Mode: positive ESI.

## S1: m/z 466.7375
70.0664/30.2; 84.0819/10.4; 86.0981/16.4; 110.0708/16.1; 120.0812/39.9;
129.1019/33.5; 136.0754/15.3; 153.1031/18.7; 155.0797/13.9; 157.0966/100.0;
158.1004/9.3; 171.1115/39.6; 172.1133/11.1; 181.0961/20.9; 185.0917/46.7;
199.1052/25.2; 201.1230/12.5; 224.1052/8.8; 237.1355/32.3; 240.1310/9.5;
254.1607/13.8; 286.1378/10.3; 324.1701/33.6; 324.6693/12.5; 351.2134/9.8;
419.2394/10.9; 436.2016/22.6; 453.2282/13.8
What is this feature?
Small ions: 84.0819 C5H10N+, 70.0664 C4H8N+. Possible markers: 70.0664 (proline immonium). No formula scored well. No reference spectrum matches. RT 220 s.

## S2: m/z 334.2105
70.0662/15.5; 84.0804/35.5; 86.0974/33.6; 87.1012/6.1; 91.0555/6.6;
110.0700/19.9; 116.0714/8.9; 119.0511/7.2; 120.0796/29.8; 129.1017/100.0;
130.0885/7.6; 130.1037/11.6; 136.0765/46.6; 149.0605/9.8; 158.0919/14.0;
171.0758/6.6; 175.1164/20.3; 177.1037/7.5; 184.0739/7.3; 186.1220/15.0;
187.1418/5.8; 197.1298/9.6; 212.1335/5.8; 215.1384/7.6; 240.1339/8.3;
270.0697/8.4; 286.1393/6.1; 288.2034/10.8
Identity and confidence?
Neutral losses: CH2O2 to 288.2034. Candidate ion formulas, none certain: C18H28N3O3+ (score 0.83, explains 81%). If right, neutral C18H27N3O3, [M+H]+. Assuming C18H28N3O3+: assigned ions: 288.2034 C17H26N3O+, 215.1384 C10H19N2O3+, 197.1298 C15H17+, 187.1418 C9H19N2O2+, 186.1220 C8H16N3O2+, 171.0758 C7H11N2O3+, 158.0919 C6H12N3O2+, 149.0605 C9H9O2+, 136.0765 C8H10NO+, 129.1017 C6H13N2O+, 120.0796 C8H10N+, 116.0714 C5H10NO2+, 110.0700 C5H8N3+, 86.0974 C5H12N+, 84.0804 C5H10N+, 70.0662 C4H8N+. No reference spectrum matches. RT 220 s.

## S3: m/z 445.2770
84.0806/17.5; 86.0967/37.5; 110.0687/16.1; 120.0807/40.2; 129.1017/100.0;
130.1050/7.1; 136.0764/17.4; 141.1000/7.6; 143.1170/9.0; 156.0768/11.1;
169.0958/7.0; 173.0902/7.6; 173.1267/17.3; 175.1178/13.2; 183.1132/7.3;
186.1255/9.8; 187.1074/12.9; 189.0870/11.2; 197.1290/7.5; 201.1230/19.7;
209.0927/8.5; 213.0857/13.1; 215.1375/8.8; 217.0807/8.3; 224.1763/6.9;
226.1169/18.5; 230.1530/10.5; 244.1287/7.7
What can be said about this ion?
Small ions: 86.0967 C5H12N+, 84.0806 C5H10N+. Possible markers: 86.0967 (leucine or isoleucine immonium), 84.0806 (lysine or pipecolate immonium). No formula scored well. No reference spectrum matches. RT 220 s.

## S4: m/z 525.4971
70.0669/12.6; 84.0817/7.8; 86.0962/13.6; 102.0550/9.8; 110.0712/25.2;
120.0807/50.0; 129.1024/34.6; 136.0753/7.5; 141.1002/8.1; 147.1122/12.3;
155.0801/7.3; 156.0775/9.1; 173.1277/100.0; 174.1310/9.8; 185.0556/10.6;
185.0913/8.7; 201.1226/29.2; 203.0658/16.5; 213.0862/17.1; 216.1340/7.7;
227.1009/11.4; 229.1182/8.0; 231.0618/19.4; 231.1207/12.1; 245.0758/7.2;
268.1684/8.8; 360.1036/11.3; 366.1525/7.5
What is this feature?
Small ions: 102.0550 C4H8NO2+, 86.0962 C5H12N+, 84.0817 C5H10N+. Candidate ion formulas, none certain: C32H65N2O3+ (score 0.22, explains 62%). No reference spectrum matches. RT 221 s.

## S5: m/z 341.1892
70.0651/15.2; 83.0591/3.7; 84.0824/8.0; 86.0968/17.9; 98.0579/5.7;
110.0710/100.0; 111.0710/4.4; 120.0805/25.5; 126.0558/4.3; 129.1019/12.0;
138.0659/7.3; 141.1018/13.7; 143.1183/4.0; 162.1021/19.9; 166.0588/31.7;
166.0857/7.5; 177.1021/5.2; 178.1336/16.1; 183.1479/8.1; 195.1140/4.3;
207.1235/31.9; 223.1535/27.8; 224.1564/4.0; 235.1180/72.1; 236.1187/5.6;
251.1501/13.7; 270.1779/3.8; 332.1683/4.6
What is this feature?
Small ions: 86.0968 C5H12N+, 70.0651 C4H8N+. Possible markers: 86.0968 (leucine or isoleucine immonium), 70.0651 (proline immonium). No formula scored well. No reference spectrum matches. RT 223 s.

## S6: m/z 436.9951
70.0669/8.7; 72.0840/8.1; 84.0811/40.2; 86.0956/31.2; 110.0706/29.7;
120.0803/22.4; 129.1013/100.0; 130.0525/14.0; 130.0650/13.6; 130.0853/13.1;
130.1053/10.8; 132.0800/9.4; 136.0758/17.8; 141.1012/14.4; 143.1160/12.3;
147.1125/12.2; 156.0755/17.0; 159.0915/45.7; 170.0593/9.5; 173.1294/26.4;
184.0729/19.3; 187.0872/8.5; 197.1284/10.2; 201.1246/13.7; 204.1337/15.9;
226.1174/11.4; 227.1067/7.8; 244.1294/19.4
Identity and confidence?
Small ions: 86.0956 C5H12N+, 84.0811 C5H10N+. Possible markers: 84.0811 (lysine or pipecolate immonium). No formula scored well. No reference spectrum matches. RT 224 s.

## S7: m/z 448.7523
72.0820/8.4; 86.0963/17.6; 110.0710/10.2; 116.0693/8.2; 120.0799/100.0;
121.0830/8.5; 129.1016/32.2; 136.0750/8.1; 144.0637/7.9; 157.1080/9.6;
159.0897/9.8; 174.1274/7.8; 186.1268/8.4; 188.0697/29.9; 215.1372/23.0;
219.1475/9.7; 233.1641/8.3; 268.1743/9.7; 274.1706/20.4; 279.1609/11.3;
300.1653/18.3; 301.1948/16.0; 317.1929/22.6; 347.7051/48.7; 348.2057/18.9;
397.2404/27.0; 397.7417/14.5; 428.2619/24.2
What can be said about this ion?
Small ions: 116.0693 C5H10NO2+, 86.0963 C5H12N+, 72.0820 C4H10N+. Possible markers: 86.0963 (leucine or isoleucine immonium). No formula scored well. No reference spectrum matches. RT 226 s.

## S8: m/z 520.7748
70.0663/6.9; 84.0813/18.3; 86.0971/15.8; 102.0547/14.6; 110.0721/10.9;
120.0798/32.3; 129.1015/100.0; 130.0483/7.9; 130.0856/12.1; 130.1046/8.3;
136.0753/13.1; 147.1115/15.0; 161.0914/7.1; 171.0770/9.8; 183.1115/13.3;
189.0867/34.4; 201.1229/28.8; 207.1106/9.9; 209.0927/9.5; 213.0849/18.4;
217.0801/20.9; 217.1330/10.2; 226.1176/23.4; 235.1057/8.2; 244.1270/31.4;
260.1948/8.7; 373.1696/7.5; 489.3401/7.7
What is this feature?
Small ions: 102.0547 C4H8NO2+, 86.0971 C5H12N+, 84.0813 C5H10N+, 70.0663 C4H8N+. Possible markers: 86.0971 (leucine or isoleucine immonium), 84.0813 (lysine or pipecolate immonium). No formula scored well. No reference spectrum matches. RT 226 s.

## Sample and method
Source given for the study: food metagenome
Acquired on: maXis
Extract: ethanol-water (19:1)
Setting: solid material, frozen
Method: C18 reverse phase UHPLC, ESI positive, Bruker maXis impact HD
Material: Mackerel_raw
Project: GFOP - Food - Beverage - Data set 1
Accession: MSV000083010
